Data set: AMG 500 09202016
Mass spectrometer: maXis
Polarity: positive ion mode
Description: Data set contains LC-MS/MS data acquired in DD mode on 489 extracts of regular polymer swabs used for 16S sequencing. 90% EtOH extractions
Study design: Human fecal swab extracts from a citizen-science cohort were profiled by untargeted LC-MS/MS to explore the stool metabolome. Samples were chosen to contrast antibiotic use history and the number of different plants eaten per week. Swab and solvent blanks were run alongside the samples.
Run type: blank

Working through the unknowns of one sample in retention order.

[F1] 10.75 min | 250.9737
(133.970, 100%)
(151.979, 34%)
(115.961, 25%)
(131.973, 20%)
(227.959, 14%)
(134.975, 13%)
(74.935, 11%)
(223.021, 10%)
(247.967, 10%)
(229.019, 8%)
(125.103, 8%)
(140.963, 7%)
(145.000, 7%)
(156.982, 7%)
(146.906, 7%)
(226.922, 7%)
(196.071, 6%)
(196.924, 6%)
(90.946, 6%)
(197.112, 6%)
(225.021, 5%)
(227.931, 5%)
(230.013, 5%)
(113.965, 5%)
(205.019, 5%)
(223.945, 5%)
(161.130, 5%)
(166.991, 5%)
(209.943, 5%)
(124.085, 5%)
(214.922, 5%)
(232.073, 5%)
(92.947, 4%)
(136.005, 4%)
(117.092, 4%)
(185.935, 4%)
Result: Reads as inorganic or metal-containing ion. A better scan would help confirm this.

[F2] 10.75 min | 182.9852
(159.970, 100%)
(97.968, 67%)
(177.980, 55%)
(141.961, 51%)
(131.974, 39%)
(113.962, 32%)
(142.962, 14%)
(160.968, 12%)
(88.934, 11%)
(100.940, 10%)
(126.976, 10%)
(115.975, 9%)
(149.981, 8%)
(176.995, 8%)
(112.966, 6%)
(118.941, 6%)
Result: Reads as inorganic or metal-containing ion.

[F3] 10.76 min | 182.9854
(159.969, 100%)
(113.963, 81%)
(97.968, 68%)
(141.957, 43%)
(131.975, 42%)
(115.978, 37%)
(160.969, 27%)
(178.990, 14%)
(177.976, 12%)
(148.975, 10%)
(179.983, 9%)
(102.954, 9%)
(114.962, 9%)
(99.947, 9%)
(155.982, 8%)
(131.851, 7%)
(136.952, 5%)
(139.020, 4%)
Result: Reads as inorganic or metal-containing ion.

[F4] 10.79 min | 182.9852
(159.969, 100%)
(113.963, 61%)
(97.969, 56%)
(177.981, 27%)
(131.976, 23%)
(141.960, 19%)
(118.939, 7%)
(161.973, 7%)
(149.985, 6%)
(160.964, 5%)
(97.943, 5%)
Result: Reads as inorganic or metal-containing ion.

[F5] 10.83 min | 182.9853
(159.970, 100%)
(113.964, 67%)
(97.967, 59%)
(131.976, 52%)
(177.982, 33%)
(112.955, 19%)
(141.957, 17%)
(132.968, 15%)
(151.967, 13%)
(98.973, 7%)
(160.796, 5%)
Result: Reads as inorganic or metal-containing ion.

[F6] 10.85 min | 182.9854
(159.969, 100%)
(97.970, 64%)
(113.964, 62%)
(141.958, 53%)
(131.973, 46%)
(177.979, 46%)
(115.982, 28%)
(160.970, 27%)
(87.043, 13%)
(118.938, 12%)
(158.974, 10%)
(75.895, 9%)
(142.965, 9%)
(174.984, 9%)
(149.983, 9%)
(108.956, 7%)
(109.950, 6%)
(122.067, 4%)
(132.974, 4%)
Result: Reads as inorganic or metal-containing ion.

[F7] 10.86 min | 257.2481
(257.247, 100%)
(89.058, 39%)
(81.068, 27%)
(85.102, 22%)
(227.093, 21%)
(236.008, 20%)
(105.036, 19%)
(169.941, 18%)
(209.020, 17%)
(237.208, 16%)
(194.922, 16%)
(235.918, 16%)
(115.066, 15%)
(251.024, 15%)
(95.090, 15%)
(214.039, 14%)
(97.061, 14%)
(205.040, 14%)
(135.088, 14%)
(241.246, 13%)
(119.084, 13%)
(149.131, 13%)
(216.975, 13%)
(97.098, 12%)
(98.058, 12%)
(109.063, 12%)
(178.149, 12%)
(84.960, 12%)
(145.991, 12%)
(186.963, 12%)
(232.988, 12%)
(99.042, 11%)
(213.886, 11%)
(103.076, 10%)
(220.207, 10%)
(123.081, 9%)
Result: Tentative composition C16H33O2+. Some main peaks are unassigned, so the spectrum may be mixed.

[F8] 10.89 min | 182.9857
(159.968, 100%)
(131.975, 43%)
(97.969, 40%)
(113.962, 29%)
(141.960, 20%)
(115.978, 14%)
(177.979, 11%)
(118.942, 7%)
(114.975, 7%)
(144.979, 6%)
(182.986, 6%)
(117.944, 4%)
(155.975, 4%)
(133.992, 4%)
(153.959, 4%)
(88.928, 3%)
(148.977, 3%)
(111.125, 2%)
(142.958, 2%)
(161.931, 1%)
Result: Reads as inorganic or metal-containing ion.

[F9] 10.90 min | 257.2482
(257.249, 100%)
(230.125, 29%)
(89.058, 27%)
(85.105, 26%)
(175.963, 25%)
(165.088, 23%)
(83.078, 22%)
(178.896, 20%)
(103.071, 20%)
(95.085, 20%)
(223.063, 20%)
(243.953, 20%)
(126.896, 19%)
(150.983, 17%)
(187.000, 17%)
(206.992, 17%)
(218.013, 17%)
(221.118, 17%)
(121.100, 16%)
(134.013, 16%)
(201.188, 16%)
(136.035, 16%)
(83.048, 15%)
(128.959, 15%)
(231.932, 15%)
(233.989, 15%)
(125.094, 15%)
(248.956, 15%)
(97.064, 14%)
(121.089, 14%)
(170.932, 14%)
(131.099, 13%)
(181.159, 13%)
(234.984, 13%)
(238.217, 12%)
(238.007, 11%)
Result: Tentative composition C16H33O2+. A better scan would help confirm this. Some main peaks are unassigned, so the spectrum may be mixed.

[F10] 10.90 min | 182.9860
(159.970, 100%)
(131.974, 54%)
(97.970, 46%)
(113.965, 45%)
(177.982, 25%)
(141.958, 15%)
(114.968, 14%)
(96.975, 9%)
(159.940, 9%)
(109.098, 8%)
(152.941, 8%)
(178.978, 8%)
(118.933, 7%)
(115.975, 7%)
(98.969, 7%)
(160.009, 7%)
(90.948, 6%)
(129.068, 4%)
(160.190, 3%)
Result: Reads as inorganic or metal-containing ion.

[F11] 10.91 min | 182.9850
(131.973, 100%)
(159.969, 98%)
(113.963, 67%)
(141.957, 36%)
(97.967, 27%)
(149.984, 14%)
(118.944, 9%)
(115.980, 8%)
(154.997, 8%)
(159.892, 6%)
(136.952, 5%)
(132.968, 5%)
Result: Reads as inorganic or metal-containing ion.

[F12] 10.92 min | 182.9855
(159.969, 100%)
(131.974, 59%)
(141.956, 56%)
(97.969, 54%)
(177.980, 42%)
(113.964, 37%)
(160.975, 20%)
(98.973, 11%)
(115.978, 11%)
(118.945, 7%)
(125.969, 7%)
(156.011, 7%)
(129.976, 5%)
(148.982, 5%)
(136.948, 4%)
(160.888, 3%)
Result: Reads as inorganic or metal-containing ion.

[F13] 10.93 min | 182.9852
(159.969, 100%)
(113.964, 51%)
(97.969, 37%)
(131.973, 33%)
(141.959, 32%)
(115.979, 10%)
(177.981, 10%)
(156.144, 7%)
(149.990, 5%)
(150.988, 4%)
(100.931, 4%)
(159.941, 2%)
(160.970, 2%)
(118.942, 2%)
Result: Reads as inorganic or metal-containing ion.

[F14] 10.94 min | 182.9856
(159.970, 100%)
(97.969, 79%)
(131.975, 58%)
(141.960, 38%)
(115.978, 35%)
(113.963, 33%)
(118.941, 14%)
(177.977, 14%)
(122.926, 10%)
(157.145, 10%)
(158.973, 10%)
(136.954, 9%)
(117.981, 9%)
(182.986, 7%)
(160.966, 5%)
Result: Reads as inorganic or metal-containing ion.

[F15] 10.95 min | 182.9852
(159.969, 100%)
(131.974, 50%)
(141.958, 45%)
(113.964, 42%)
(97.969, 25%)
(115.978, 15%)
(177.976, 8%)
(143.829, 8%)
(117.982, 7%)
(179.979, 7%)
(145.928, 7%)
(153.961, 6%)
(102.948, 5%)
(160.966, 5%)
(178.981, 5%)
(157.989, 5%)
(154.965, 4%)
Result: Reads as inorganic or metal-containing ion.

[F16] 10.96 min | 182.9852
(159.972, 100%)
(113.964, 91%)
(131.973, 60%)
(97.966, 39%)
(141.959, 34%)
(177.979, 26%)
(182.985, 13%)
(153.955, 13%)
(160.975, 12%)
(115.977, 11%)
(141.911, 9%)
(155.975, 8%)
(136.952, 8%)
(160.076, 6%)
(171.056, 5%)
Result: Reads as inorganic or metal-containing ion.
